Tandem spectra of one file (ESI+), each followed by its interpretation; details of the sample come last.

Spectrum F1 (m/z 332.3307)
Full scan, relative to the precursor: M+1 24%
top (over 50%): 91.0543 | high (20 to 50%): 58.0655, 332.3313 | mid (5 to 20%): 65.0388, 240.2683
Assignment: Likely Benzyl-dimethyl-tetradecylammonium, CCCCCCCCCCCCCC[N+](C)(C)Cc1ccccc1 or a close isomer (C23H42N, [M]+). Confidence 0.84. tR 167 s. Energy setting: 53.
Peak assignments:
58.0655 = C3H8N+
65.0388 = C5H5+
91.0543 = C7H7+
240.2683 = C16H34N+ (C7H8 lost)
332.3313 = C23H42N+ precursor
Ranked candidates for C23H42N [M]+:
Benzyl-dimethyl-tetradecylammonium, CCCCCCCCCCCCCC[N+](C)(C)Cc1ccccc1, p=0.48
not listed, p=0.52

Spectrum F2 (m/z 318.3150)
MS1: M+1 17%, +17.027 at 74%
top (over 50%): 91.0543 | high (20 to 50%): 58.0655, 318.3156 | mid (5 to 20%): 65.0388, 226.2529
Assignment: Likely Benzalkonium, CCCCCCCCCCCCC[N+](C)(C)Cc1ccccc1 or a close isomer (C22H40N, [M]+). Class: Benzene and substituted derivatives. Confidence 0.79. tR 187 s. Energy setting: 53.
Peak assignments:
58.0655 = C3H8N+
65.0388 = C5H5+
91.0543 = C7H7+
226.2529 = C15H32N+ (C7H8 lost)
318.3156 = C22H40N+ precursor
Ranked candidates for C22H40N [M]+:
Benzalkonium, CCCCCCCCCCCCC[N+](C)(C)Cc1ccccc1, p=0.79
not listed, p=0.21

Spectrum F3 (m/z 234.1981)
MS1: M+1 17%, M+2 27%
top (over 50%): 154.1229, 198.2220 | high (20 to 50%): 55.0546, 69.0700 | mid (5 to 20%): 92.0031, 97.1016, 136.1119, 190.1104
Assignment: Losses from the precursor: HCl to 198.2220. Fragments with one fitting formula: 136.1119 C9H14N+, 97.1016 C7H13+, 69.0700 C5H9+, 55.0546 C4H7+. No formula scored well. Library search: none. tR 233 s. Energy setting: 53.

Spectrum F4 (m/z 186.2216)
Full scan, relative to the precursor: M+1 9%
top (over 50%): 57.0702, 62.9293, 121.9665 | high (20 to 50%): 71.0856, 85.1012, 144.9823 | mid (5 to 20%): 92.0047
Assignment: Ion formula C12H28N+; adduct and structure open. Much of the strong signal is not assigned to this ion. tR 243 s. Energy setting: 53.

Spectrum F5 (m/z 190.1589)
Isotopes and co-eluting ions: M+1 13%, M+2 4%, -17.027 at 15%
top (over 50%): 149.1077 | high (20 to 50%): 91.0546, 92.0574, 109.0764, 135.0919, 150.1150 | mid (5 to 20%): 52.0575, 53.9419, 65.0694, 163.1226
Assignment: Ion formula C13H20N+; adduct and structure open. This scan alone may not settle the call. Much of the strong signal is not assigned to this ion. tR 249 s. Energy setting: 53.

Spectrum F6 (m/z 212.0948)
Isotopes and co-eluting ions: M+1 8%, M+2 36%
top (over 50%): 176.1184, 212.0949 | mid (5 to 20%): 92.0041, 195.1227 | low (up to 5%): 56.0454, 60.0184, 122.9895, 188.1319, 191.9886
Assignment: Tentative composition C7H18NO4S+. This scan alone may not settle the call. tR 256 s. Energy setting: 53.

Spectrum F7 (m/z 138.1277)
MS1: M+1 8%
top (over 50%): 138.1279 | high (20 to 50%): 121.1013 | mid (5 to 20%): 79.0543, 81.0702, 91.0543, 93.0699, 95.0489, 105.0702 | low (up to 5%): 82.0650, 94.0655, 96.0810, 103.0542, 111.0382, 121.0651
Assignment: Likely formula C9H15N ([M+H]+, ion C9H16N+). Confidence 0.71. tR 262 s. Energy setting: 53.
Peak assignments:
79.0543 = C6H7+ (C3H9N lost)
81.0702 = C6H9+ (C3H7N lost)
82.0650 = C5H8N+ (C4H8 lost)
93.0699 = C7H9+ (C2H7N lost)
94.0655 = C6H8N+ (C3H8 lost)
96.0810 = C6H10N+ (C3H6 lost)
121.1013 = C9H13+ (NH3 lost)
138.1279 = C9H16N+ precursor

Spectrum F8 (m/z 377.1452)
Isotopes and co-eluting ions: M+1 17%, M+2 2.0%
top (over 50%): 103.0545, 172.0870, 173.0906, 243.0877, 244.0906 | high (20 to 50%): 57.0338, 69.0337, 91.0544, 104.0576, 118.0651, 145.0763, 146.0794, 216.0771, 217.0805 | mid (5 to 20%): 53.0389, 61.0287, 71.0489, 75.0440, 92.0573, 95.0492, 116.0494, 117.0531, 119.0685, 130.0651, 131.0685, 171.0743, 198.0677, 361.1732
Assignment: Ion formula C17H21N4O6+; adduct and structure open. Confidence 0.99. tR 294 s. Energy setting: 53.
Peak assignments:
53.0389 = C4H5+
57.0338 = C3H5O+
61.0287 = C2H5O2+
69.0337 = C4H5O+
71.0489 = C4H7O+
75.0440 = C3H7O2+
91.0544 = C7H7+
95.0492 = C6H7O+
103.0545 = C8H7+
116.0494 = C8H6N+
118.0651 = C8H8N+
130.0651 = C9H8N+
145.0763 = C9H9N2+
172.0870 = C10H10N3+
198.0677 = C13H10O2+•
216.0771 = C11H10N3O2+
243.0877 = C12H11N4O2+

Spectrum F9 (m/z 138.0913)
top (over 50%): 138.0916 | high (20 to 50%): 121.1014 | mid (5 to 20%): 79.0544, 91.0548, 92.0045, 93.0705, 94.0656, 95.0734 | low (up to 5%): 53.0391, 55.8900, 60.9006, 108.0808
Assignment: Ion formula C8H12NO+; adduct and structure open. Confidence 0.97. The spectrum may be mixed. tR 301 s. Energy setting: 53.
Peak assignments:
53.0391 = C4H5+ (C4H7NO lost)
79.0544 = C6H7+ (C2H5NO lost)
91.0548 = C7H7+ (CH5NO lost)
93.0705 = C7H9+ (CH3NO lost)
94.0656 = C6H8N+ (C2H4O lost)
108.0808 = C7H10N+ (CH2O lost)
138.0916 = C8H12NO+ precursor

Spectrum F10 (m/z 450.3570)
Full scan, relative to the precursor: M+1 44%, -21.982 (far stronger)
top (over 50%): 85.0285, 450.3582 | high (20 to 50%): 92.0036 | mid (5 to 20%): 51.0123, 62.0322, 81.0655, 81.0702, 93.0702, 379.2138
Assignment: Tentatively the lipid CAR 20:3 (C27H48NO4, [M]+). Confidence 0.61. tR 317 s. Energy setting: 53.
Peak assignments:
81.0702 = C6H9+
85.0285 = C4H5O2+
93.0702 = C7H9+
450.3582 = C27H48NO4+ precursor

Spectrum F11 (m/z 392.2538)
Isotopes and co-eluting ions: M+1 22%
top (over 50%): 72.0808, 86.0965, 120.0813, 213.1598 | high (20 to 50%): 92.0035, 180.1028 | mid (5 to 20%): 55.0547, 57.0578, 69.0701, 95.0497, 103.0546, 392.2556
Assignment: Likely formula C21H33N3O4 ([M+H]+, ion C21H34N3O4+). Confidence 0.72. tR 340 s. Energy setting: 53.
Peak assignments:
55.0547 = C4H7+
69.0701 = C5H9+
72.0808 = C4H10N+
86.0965 = C5H12N+
95.0497 = C6H7O+
103.0546 = C8H7+
120.0813 = C8H10N+
180.1028 = C10H14NO2+
213.1598 = C11H21N2O2+
392.2556 = C21H34N3O4+ precursor
Ranked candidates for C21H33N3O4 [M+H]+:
Leu-Leu-Phe, CC(C)CC(N)C(=O)NC(CC(C)C)C(=O)NC(Cc1ccccc1)C(=O)O, p=0.11
Leu-Phe-Leu, CC(C)CC(N)C(=O)NC(Cc1ccccc1)C(=O)NC(CC(C)C)C(=O)O, p=0.06
not listed, p=0.83

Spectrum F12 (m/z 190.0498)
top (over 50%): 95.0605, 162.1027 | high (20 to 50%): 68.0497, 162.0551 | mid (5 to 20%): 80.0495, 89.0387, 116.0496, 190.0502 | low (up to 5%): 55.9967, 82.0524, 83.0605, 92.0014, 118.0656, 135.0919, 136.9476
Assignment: Likely formula C10H7NO3 ([M+H]+, ion C10H8NO3+). Much of the strong signal is not assigned to this ion. The spectrum may be mixed. tR 350 s. Energy setting: 53.

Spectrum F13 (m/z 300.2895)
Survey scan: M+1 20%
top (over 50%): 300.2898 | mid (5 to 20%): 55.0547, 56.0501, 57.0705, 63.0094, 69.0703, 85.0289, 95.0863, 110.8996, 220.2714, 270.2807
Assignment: Tentatively the lipid SPB 18:1;O2 (C18H37NO2, [M+H]+). Confidence 0.54. tR 356 s. Energy setting: 53.
Peak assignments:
55.0547 = C4H7+
56.0501 = C3H6N+
57.0705 = C4H9+
69.0703 = C5H9+
85.0289 = C4H5O2+
95.0863 = C7H11+
300.2898 = C18H38NO2+ precursor

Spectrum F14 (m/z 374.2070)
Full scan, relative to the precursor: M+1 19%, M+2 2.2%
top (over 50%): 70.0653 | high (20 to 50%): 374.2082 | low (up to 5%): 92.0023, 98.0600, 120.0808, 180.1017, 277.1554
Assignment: Ranked ion formulas (unconfirmed): C20H28N3O4+ (score 0.83, explains 66%); C16H34NNaO5P+ (score 0.17, explains 66%). If right, neutral C20H27N3O4, [M+H]+. Under C20H28N3O4+: assigned ions: 120.0808 C8H10N+, 70.0653 C4H8N+. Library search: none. tR 366 s. Energy setting: 53.

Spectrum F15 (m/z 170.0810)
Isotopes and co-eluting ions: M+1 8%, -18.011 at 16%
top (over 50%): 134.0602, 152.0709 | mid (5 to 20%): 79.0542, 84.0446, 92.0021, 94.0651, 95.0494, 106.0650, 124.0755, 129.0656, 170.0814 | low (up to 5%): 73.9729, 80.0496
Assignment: [M+H]+ of C8H11NO3, probably pyridoxine, Cc1ncc(CO)c(CO)c1O. Confidence 0.87. tR 413 s. Energy setting: 53.
Peak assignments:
79.0542 = C6H7+ (C2H5NO3 lost)
80.0496 = C5H6N+ (C3H6O3 lost)
84.0446 = C4H6NO+ (C4H6O2 lost)
94.0651 = C6H8N+ (C2H4O3 lost)
95.0494 = C6H7O+ (C2H5NO2 lost)
106.0650 = C7H8N+ (CH2O2 + H2O lost)
124.0755 = C7H10NO+ (CH2O2 lost)
134.0602 = C8H8NO+ (2 H2O lost)
152.0709 = C8H10NO2+ (H2O lost)
170.0814 = C8H12NO3+ precursor
Ranked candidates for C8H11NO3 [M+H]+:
pyridoxine, Cc1ncc(CO)c(CO)c1O, p=0.87
not listed, p=0.13

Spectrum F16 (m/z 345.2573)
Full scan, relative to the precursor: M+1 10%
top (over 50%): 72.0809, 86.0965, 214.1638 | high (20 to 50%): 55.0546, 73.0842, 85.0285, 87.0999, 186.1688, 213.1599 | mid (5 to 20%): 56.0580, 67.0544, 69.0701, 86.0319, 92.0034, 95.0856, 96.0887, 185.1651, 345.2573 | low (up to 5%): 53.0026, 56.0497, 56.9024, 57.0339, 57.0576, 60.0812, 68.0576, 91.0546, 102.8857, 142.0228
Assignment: Tentative composition C17H34N3O4+. What was isolated is the M+1 isotope of that ion. Confidence 0.72. tR 428 s. Energy setting: 53.

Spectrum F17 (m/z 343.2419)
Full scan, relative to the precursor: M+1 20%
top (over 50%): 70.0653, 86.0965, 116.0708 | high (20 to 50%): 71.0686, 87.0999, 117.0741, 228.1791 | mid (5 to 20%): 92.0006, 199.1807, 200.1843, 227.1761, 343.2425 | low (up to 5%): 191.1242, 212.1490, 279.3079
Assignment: Tentatively Ile-Ile-Pro, CCC(C)C(N)C(=O)NC(C(=O)N1CCCC1C(=O)O)C(C)CC or a related isomer (C17H31N3O4, [M+H]+). Class: Carboxylic acids and derivatives. What was isolated is the M+1 isotope of that ion. Confidence 0.52. tR 429 s. Energy setting: 53.

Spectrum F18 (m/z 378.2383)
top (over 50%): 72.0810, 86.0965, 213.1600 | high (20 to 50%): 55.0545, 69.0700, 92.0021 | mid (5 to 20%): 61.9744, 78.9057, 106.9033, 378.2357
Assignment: Tentatively Ile-Val-Phe, CCC(C)C(N)C(=O)NC(C(=O)NC(Cc1ccccc1)C(=O)O)C(C)C or a related isomer (C20H31N3O4, [M+H]+). Class: Polypeptides. Confidence 0.52. tR 448 s. Energy setting: 53.
Peak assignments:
55.0545 = C4H7+
69.0700 = C5H9+
72.0810 = C4H10N+
86.0965 = C5H12N+
213.1600 = C11H21N2O2+
378.2357 = C20H32N3O4+ precursor
Ranked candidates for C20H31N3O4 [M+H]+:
Ile-Val-Phe, CCC(C)C(N)C(=O)NC(C(=O)NC(Cc1ccccc1)C(=O)O)C(C)C, p=0.44
Leu-Val-Phe, CC(C)CC(N)C(=O)NC(C(=O)NC(Cc1ccccc1)C(=O)O)C(C)C, p=0.04
Val-Ile-Phe, CCC(C)C(NC(=O)C(N)C(C)C)C(=O)NC(Cc1ccccc1)C(=O)O, p=0.03
not listed, p=0.49

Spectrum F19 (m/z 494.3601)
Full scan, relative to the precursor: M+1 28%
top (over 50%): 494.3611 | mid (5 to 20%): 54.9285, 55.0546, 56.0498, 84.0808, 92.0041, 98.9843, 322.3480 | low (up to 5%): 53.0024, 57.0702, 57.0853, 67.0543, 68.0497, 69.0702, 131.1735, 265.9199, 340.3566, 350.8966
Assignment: Tentative composition C25H53NO6P+. This spectrum alone may not be enough to confirm it. Confidence 0.69. tR 455 s. Energy setting: 53.
Peak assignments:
53.0024 = C3HO+
55.0546 = C4H7+
56.0498 = C3H6N+
57.0702 = C4H9+
67.0543 = C5H7+
68.0497 = C4H6N+
69.0702 = C5H9+
84.0808 = C5H10N+
98.9843 = H4O4P+
322.3480 = C22H44N+
494.3611 = C25H53NO6P+ precursor

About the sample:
Sample origin: Mus musculus
MS platform: Thermo Q Exactive Orbitrap
Run details: time: 4 h after injection; material: duodenum intestinal content; treatment: vehicle (saline); sample source: Intestinal content; chromatography: HILIC; Merck SeQuant ZIC-HILIC (150 x 2.1 mm, 5 µm); treatment group: Vehicle
Study: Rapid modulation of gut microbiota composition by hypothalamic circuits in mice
